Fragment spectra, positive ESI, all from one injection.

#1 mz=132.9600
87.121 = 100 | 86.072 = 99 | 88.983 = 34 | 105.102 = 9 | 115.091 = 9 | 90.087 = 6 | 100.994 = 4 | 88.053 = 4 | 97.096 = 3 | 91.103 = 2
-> Reads as inorganic or metal-containing ion. A better scan would help confirm this. RT 3.8 min.

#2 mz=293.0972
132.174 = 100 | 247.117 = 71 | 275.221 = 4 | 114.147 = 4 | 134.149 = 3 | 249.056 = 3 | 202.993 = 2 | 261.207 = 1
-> Reads as metal adduct ion. A better scan would help confirm this. RT 3.8 min.

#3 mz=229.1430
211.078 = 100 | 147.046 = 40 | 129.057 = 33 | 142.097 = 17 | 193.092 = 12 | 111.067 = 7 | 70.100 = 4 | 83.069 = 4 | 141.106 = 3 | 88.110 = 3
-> Tentative composition C12H21O4+. A better scan would help confirm this. Much of the strong signal is not assigned to this ion. RT 3.8 min.

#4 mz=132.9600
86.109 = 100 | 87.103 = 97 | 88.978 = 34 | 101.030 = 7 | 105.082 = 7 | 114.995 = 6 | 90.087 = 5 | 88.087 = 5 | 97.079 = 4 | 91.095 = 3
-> Reads as inorganic or metal-containing ion. A better scan would help confirm this. RT 3.8 min.

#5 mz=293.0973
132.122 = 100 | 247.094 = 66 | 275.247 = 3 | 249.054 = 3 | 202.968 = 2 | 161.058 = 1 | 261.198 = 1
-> Tentative composition C10H17N2O8+. Another ion of the same compound would help confirm this. Much of the strong signal is not assigned to this ion. RT 3.8 min.

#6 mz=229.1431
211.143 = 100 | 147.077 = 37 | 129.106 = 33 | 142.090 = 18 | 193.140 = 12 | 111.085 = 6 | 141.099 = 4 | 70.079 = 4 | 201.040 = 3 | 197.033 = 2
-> Tentative composition C12H21O4+. A better scan would help confirm this. Much of the strong signal is not assigned to this ion. RT 3.8 min.

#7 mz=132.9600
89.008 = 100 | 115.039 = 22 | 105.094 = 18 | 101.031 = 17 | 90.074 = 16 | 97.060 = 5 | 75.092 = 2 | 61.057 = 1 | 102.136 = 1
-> Reads as inorganic or metal-containing ion. A better scan would help confirm this. RT 3.8 min.

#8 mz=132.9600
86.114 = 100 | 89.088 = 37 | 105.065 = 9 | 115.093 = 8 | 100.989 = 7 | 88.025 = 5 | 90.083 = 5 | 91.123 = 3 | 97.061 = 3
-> Reads as inorganic or metal-containing ion. A better scan would help confirm this. RT 3.8 min.

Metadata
Sample origin: Homo sapiens
MS platform: LTQ Orbitrap Velos (Thermo Scientific)
Study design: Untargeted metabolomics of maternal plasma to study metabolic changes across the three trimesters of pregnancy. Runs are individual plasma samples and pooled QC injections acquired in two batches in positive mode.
Material: maternal plasma
Dataset: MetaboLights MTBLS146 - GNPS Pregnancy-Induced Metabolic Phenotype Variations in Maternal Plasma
Keywords: Homo sapiens
